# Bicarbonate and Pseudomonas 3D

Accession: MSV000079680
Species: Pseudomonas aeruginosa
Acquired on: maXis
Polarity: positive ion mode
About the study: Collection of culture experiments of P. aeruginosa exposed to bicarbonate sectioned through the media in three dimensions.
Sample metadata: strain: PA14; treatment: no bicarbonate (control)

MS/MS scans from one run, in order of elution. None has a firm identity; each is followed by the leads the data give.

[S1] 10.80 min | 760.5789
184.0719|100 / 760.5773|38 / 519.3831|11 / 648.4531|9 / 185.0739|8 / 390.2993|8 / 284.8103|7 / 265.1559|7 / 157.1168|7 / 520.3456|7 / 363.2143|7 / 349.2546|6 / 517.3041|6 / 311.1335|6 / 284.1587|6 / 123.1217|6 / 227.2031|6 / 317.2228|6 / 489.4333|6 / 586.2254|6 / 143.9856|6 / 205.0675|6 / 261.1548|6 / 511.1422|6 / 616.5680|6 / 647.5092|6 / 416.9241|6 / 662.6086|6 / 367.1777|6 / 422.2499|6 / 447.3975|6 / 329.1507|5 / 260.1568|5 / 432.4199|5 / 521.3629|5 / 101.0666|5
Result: Ion C42H83NO8P+, likely [M+H]+ of C42H82NO8P; structure open. This scan alone may not settle the call. Confidence 0.77.
Annotated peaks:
- 760.5773: C42H83NO8P+ (precursor)
- 662.6086: C42H80NO4+
- 616.5680: C40H74NO3+
- 521.3629: C27H54O7P+
- 519.3831: C28H56O6P+
- 489.4333: C32H57O3+
- 447.3975: C26H56O3P+
- 432.4199: C29H54NO+
- 390.2993: C24H40NO3+
- 363.2143: C21H31O5+
- 349.2546: C25H33O+
- 317.2228: C17H34O3P+
- 265.1559: C12H26O4P+
- 184.0719: C5H15NO4P+

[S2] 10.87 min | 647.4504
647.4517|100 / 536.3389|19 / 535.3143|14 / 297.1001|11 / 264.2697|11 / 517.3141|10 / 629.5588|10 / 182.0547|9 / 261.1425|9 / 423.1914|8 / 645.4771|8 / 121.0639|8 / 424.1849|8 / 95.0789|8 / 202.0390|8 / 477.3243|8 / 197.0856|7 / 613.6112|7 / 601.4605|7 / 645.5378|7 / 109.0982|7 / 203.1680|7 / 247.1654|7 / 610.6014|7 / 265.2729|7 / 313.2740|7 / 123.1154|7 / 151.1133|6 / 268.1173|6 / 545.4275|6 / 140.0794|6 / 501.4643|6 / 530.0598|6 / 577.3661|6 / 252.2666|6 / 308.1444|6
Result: Best ion formula, uncertain: C36H64NaO8+. This spectrum alone may not be enough to confirm it.

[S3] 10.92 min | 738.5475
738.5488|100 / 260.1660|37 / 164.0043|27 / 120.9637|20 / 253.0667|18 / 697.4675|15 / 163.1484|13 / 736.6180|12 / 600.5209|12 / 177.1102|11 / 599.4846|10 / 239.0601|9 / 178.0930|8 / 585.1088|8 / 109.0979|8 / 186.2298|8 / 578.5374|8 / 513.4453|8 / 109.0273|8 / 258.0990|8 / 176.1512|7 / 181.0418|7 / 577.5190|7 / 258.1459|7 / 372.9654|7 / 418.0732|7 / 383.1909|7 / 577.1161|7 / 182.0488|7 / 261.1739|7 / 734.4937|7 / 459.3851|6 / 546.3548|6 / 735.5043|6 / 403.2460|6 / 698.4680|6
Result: Ion formula C40H77NNaO9+; adduct and structure open. Another ion of the same compound would help confirm this.
